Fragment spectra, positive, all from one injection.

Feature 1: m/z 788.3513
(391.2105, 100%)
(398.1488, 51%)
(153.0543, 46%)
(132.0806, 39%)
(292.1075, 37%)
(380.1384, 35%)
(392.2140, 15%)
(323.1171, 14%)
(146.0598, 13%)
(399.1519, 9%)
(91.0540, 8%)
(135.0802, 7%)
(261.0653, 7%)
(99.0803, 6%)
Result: Small ions: 153.0543 C8H9O3+, 135.0802 C9H11O+, 132.0806 C9H10N+, 99.0803 C6H11O+, 91.0540 C7H7+. Retention 4.6 min.

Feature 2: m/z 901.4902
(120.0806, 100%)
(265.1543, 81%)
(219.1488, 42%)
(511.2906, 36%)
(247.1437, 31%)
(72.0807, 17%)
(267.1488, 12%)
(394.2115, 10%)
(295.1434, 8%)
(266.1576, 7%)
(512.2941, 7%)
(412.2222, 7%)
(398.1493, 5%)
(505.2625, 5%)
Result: Small ions: 120.0806 C8H10N+, 72.0807 C4H10N+. Often a marker: 120.0806 (phenylalanine immonium); isomers are possible. Retention 4.6 min.

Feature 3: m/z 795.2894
(398.1489, 100%) = C24H20N3O3+
(132.0806, 87%) = C9H10N+
(292.1075, 79%) = C17H14N3O2+
(380.1385, 77%) = C24H18N3O2+
(146.0598, 32%) = C9H8NO+
(323.1171, 30%) = C22H15N2O+
(91.0541, 19%) = C7H7+
(261.0655, 16%) = C16H9N2O2+
(399.1523, 11%)
(251.0811, 9%) = C15H11N2O2+
(381.1412, 7%)
(293.1111, 5%)
(233.0705, 5%) = C15H9N2O+
(107.0490, 5%) = C7H7O+
Result: Ion formula probably C48H39N6O6+. Another ion of the same compound would help confirm this. (p = 0.53). Retention 4.6 min.

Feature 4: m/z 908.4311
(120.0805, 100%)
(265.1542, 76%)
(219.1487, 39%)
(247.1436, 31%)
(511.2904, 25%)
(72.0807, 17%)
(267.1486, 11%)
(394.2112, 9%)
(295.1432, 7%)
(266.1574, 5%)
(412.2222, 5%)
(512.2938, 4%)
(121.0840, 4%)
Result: Small ions: 120.0805 C8H10N+, 72.0807 C4H10N+. Often a marker: 120.0805 (phenylalanine immonium); isomers are possible. Retention 4.6 min.

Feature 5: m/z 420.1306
(420.1310, 100%) = C24H19N3NaO3+ (precursor)
(153.0544, 54%) = C8H9O3+
(177.0881, 17%)
(207.0985, 15%)
(283.1512, 9%)
(233.1165, 6%)
(314.0891, 6%) = C17H13N3NaO2+ loss of C7H6O
(269.1164, 6%)
(205.1217, 4%)
(287.1274, 4%)
(135.0803, 4%) = C9H11O+
(163.0748, 3%) = C10H11O2+
(241.1220, 3%)
(215.1067, 2%) = C14H15O2+
Result: [M+Na]+ of C24H19N3O3; best candidate, uncertain: benzomalvin E, CN1C(=O)c2ccccc2-n2c(nc3ccccc3c2=O)C1C(O)c1ccccc1. Likely class: Pyrimidodiazepines. Another ion of the same compound would help confirm this. (p = 0.57). Retention 4.6 min.

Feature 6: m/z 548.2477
(333.1476, 100%)
(351.1579, 66%) = C22H23O4+ loss of C6H15NO6
(369.1685, 45%) = C22H25O5+ loss of C6H13NO5
(334.1510, 12%)
(387.1793, 11%) = C22H27O6+ loss of C6H11NO4
(162.0757, 11%) = C6H12NO4+
(350.1458, 9%)
(305.1527, 9%) = C21H21O2+
(116.0704, 8%) = C5H10NO2+
(352.1613, 8%)
(323.1634, 7%) = C21H23O3+
(332.1356, 6%)
(370.1720, 6%)
(368.1560, 5%)
Result: Ion formula C28H38NO10+; adduct and structure open. (p = 0.93). Retention 4.6 min.

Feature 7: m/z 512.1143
(265.0815, 100%)
(120.0806, 79%) = C8H10N+
(265.1543, 32%) = C14H21N2O3+
(155.0448, 27%) = C6H7N2O3+
(219.1489, 26%) = C13H19N2O+
(72.0807, 20%) = C4H10N+
(231.0141, 20%)
(247.1437, 18%) = C14H19N2O2+
(266.0848, 7%)
(267.1487, 6%) = C17H19N2O+
(121.0841, 6%)
(266.1574, 5%)
(275.1175, 5%) = C18H15N2O+
(248.0786, 4%)
Result: Ion formula probably C21H26N3O8S2+. (p = 0.59). Retention 4.6 min.

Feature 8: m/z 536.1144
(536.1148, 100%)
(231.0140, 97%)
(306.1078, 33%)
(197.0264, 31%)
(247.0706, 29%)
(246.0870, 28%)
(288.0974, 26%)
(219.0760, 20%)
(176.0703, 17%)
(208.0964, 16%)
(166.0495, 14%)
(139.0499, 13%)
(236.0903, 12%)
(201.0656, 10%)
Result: Small ions: 139.0499 C6H7N2O2+. Formula candidates: C23H26N3O8S2+ (100% of fragment height). Retention 4.6 min.

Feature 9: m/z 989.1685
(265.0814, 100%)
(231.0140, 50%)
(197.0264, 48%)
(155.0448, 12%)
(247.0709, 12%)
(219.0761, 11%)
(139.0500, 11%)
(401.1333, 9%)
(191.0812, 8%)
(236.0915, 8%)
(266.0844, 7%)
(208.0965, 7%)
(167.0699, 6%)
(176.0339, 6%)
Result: Small ions: 155.0448 C6H7N2O3+, 139.0500 C6H7N2O2+. Retention 4.6 min.

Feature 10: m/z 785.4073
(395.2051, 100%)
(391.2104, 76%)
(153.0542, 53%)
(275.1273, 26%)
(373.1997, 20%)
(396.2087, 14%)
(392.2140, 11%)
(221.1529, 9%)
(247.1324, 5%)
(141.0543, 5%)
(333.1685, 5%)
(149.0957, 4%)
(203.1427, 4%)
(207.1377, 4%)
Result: Small ions: 153.0542 C8H9O3+, 141.0543 C7H9O3+. Retention 4.7 min.

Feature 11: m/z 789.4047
(395.2052, 100%) = C21H31O7+
(275.1273, 30%) = C16H19O4+
(153.0543, 27%) = C8H9O3+
(396.2086, 13%)
(247.1324, 6%) = C15H19O3+
(149.0958, 5%) = C10H13O+
(207.1375, 4%) = C13H19O2+
(261.1479, 4%)
(137.0958, 3%)
(391.2104, 3%)
(398.1484, 3%)
Result: Ion formula probably C42H61O14+. Another ion of the same compound would help confirm this. (p = 0.62). Retention 4.7 min.

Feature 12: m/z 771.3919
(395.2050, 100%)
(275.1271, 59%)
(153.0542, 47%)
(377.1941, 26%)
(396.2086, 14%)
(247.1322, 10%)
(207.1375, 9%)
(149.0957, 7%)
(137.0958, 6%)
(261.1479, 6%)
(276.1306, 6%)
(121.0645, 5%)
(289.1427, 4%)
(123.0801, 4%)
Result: Small ions: 153.0542 C8H9O3+, 149.0957 C10H13O+, 137.0958 C9H13O+. Retention 4.7 min.

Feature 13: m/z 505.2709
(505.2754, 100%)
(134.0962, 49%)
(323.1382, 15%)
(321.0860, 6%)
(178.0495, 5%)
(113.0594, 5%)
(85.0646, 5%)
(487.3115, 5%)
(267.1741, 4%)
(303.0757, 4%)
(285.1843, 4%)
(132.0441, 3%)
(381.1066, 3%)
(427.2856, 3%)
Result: Small ions: 134.0962 C9H12N+, 113.0594 C6H9O2+, 85.0646 C5H9O+. Retention 4.7 min.

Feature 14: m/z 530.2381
(323.1634, 100%) = C21H23O3+
(351.1581, 48%) = C22H23O4+ loss of C7H9N5O
(333.1477, 43%) = C22H21O3+ loss of C7H11N5O2
(369.1687, 33%) = C22H25O5+ loss of C7H7N5
(341.1738, 28%) = C21H25O4+ loss of C8H7N5O
(305.1528, 21%) = C21H21O2+
(293.1166, 20%) = C19H17O3+
(121.0646, 16%) = C8H9O+
(135.0438, 16%) = C8H7O2+
(149.0594, 15%) = C9H9O2+
(311.1270, 14%) = C19H19O4+
(324.1669, 13%)
(199.0388, 11%) = C12H7O3+
(295.1689, 11%) = C20H23O2+
Result: Ion formula probably C29H32N5O5+. Another ion of the same compound would help confirm this. (p = 0.78). Retention 4.7 min.

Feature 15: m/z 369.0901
(178.0496, 100%) = C9H8NO3+ loss of C10H9NOS
(293.0915, 55%) = C17H13N2O3+ loss of C2H4OS
(132.0441, 46%) = C8H6NO+
(160.0390, 40%) = C9H6NO2+
(321.0861, 28%) = C18H13N2O4+ loss of CH4S
(150.0547, 14%) = C8H8NO2+
(294.0952, 6%)
(179.0531, 5%)
(265.0969, 5%) = C16H13N2O2+ loss of C3H4O2S
(322.0894, 4%)
(369.0933, 4%) = C19H17N2O4S+ (precursor)
Result: Tentatively Spirobrocazine B, CSC12Cc3cccc(O)c3N1C(=O)C1(Cc3ccccc3O1)NC2=O or a related isomer (C19H16N2O4S, [M+H]+). (p = 0.50). Retention 4.7 min.
Chance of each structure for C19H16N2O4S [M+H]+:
  Spirobrocazine B, CSC12Cc3cccc(O)c3N1C(=O)C1(Cc3ccccc3O1)NC2=O: 0.26
  not listed: 0.74

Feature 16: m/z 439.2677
(271.1324, 100%)
(81.0698, 95%) = C6H9+
(95.0854, 88%) = C7H11+
(109.1010, 70%) = C8H13+
(67.0543, 66%) = C5H7+
(289.1428, 66%)
(367.2260, 47%) = C24H31O3+ loss of H8O4
(93.0697, 45%) = C7H9+
(121.1010, 42%) = C9H13+
(421.2578, 41%) = C24H37O6+ loss of H2O
(95.0490, 41%) = C6H7O+
(123.0802, 41%) = C8H11O+
(395.2055, 39%) = C21H31O7+ loss of C3H8
(79.0542, 39%) = C6H7+
Result: Ion formula C24H39O7+; adduct and structure open. (p = 0.99). Retention 4.7 min.

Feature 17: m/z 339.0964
(178.0496, 100%) = C9H8NO3+ loss of C9H7NO2
(293.0915, 65%) = C17H13N2O3+ loss of CH2O2
(160.0390, 42%) = C9H6NO2+ loss of C9H9NO3
(132.0441, 40%) = C8H6NO+
(321.0863, 23%) = C18H13N2O4+ loss of H2O
(150.0547, 14%) = C8H8NO2+ loss of C10H7NO3
(294.0955, 7%)
(179.0531, 6%)
(265.0965, 5%) = C16H13N2O2+ loss of C2H2O3
Result: C18H15N2O5+; most likely C18H14N2O5 as [M+H]+. No structure assigned. (p = 0.75). Retention 4.7 min.

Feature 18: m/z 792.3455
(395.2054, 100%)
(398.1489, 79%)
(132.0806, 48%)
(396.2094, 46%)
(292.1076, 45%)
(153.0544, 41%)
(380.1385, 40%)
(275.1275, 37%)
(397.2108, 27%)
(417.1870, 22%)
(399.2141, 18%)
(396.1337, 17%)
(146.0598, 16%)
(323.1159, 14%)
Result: Small ions: 153.0544 C8H9O3+, 132.0806 C9H10N+. Retention 4.8 min.

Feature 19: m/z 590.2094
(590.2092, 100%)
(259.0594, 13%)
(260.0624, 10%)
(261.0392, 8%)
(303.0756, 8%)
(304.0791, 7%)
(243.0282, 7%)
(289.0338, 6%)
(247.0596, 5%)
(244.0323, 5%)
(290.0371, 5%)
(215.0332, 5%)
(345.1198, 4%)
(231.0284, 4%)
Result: Formula candidates: C29H33N3NaO9+ (97% of fragment height). Retention 4.8 min.

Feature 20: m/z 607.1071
(259.0596, 100%) = C14H11O5+
(243.0283, 40%) = C13H7O5+
(247.0596, 27%) = C13H11O5+
(289.0334, 23%) = C14H9O7+
(215.0334, 23%) = C12H7O4+
(303.0486, 23%) = C15H11O7+
(231.0284, 22%) = C12H7O5+
(273.0388, 20%) = C14H9O6+
(245.0439, 15%) = C13H9O5+
(244.0352, 15%)
(275.0544, 15%) = C14H11O6+
(289.0696, 12%) = C15H13O6+
(274.0458, 10%) = C14H10O6+•
(497.0496, 9%)
Result: Tentatively Xanthoepocin 130120, COC12OC1(C13OC1(OC)C(=O)c1cc4cc(C)oc(=O)c4c(O)c1C3O)C(O)c1c(cc3cc(C)oc(=O)c3c1O)C2=O or a related isomer (C30H22O14, [M+H]+). Likely class: Naphthopyrans. (p = 0.69). Retention 4.8 min.
Chance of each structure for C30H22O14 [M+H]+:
  Xanthoepocin 130120, COC12OC1(C13OC1(OC)C(=O)c1cc4cc(C)oc(=O)c4c(O)c1C3O)C(O)c1c(cc3cc(C)oc(=O)c3c1O)C2=O: 0.30
  Diaporine, COC12OC1(C13OC1(OC)C(=O)c1cc4oc(C)cc(=O)c4c(O)c1C3O)C(O)c1c(cc3oc(C)cc(=O)c3c1O)C2=O: 0.30
  not listed: 0.40

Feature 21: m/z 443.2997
(407.2564, 100%)
(95.0854, 49%) = C7H11+
(81.0698, 46%) = C6H9+
(109.1010, 34%) = C8H13+
(425.2673, 29%)
(67.0542, 27%) = C5H7+
(121.1009, 21%) = C9H13+
(408.2598, 20%)
(135.1166, 18%) = C10H15+
(95.0490, 18%) = C6H7O+
(123.1166, 17%) = C9H15+
(135.0438, 17%) = C8H7O2+
(153.0544, 16%) = C8H9O3+
(79.0541, 16%) = C6H7+
Result: Ion formula probably C24H43O7+. Another ion of the same compound would help confirm this. (p = 0.78). Retention 4.8 min.

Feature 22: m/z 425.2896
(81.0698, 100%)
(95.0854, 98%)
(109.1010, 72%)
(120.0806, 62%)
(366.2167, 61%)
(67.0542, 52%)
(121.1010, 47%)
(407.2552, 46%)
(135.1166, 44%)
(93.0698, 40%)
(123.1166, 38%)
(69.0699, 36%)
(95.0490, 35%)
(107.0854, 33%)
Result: Precursor loses C3H9N to 366.2167. Small ions: 135.1166 C10H15+, 123.1166 C9H15+, 121.1010 C9H13+, 120.0806 C8H10N+, 109.1010 C8H13+, 107.0854 C8H11+, 95.0854 C7H11+, 95.0490 C6H7O+, 93.0698 C7H9+, 81.0698 C6H9+, 69.0699 C5H9+, 67.0542 C5H7+. Often a marker: 120.0806 (phenylalanine immonium); isomers are possible. Formula candidates: C25H37N4O2+ (96% of fragment height). Retention 4.8 min.

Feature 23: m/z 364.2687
(277.2155, 100%)
(99.0803, 92%) = C6H11O+
(69.0698, 83%) = C5H9+
(71.0855, 74%) = C5H11+
(81.0698, 68%) = C6H9+
(95.0854, 61%) = C7H11+
(151.1115, 61%) = C10H15O+
(67.0542, 60%) = C5H7+
(109.1010, 59%) = C8H13+
(93.0698, 59%) = C7H9+
(179.1427, 50%) = C12H19O+ loss of C6H19NO5
(161.1322, 46%) = C12H17+
(79.0541, 46%) = C6H7+
(139.1115, 41%) = C9H15O+
Result: Ion formula C18H38NO6+; adduct and structure open. (p = 0.99). Retention 4.8 min.

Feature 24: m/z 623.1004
(231.0284, 100%) = C12H7O5+
(273.0389, 36%) = C14H9O6+
(247.0596, 21%) = C13H11O5+
(243.0283, 21%) = C13H7O5+
(310.1178, 19%)
(267.0759, 18%)
(317.0640, 18%) = C16H13O7+
(303.0482, 16%)
(275.0545, 16%) = C14H11O6+
(261.0388, 12%) = C13H9O6+
(259.0594, 11%) = C14H11O5+
(215.0334, 10%) = C12H7O4+
(374.0621, 10%)
(271.0233, 9%)
Result: Ion formula probably C30H23O15+. A better scan would help confirm this. (p = 0.70). Retention 4.8 min.
Chance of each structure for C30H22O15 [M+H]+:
  COC12OC1(C13OC1(OC)C(=O)c1c(c(O)c4c(=O)oc(C)cc4c1O)C3O)C(O)c1c(cc3cc(C)oc(=O)c3c1O)C2=O (in silico): 0.07
  COC12OC1(C13OC1(OC)C(=O)c1cc4cc(CO)oc(=O)c4c(O)c1C3O)C(O)c1c(cc3cc(C)oc(=O)c3c1O)C2=O (in silico): 0.06
  not listed: 0.87

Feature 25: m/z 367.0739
(367.0748, 100%) = C19H15N2O4S+ (precursor)
(249.0653, 78%) = C15H9N2O2+ loss of C4H6O2S
(291.0758, 62%) = C17H11N2O3+ loss of C2H4OS
(320.0779, 49%) = C18H12N2O4+•
(298.1542, 48%)
(331.1321, 46%)
(349.1425, 45%)
(319.0705, 41%) = C18H11N2O4+ loss of CH4S
(292.0824, 21%)
(250.0686, 20%)
(263.0810, 16%) = C16H11N2O2+ loss of C3H4O2S
(101.0054, 16%) = C4H5OS+
(199.0865, 14%) = C12H11N2O+ loss of C7H4O3S
(132.0442, 14%) = C8H6NO+
Result: Ion formula probably C19H15N2O4S+. (p = 0.78). Retention 4.8 min.

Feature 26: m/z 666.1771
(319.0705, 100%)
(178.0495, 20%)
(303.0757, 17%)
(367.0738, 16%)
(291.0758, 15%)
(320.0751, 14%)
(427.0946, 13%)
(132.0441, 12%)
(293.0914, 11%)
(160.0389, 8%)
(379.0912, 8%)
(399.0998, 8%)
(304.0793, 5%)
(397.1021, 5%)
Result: Formula candidates: C28H32N3O16+ (100% of fragment height). Retention 4.9 min.

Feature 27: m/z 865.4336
(433.2210, 100%) = C24H33O7+
(153.0543, 27%) = C8H9O3+
(257.1531, 16%) = C17H21O2+
(434.2243, 14%)
(203.1427, 7%) = C14H19O+
(373.2001, 6%) = C22H29O5+
(269.1169, 4%) = C17H17O3+
(355.1893, 4%)
(171.0801, 4%)
(143.0853, 4%)
Result: Ion formula probably C48H65O14+. Another ion of the same compound would help confirm this. (p = 0.64). Retention 4.9 min.

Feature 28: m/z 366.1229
(249.0654, 100%) = C15H9N2O2+ loss of C8H7N
(366.1227, 95%) = C23H16N3O2+ (precursor)
(250.0686, 9%)
(323.1173, 3%)
(91.0541, 3%)
Result: Ion formula probably C23H16N3O2+. Another ion of the same compound would help confirm this. (p = 0.68). Retention 4.9 min.

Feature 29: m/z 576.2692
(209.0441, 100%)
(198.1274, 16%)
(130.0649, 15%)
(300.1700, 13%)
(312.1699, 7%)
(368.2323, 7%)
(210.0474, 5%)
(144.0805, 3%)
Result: Small ions: 130.0649 C9H8N+. Often a marker: 130.0649 (indole methylene); isomers are possible. Formula candidates: C32H38N3O7+ (97% of fragment height). Retention 4.9 min.

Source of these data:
Species named by the depositors: Alternaria
Acquired on: Q Exactive
Preparation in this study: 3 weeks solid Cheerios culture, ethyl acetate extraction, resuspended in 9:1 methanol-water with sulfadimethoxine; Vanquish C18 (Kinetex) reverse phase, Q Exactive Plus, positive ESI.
Time: 3 weeks
Method: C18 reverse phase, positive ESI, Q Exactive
Extract: ethyl acetate
Material: fungal culture extract
Dataset: Chemical and Genetic Fungal Diversity
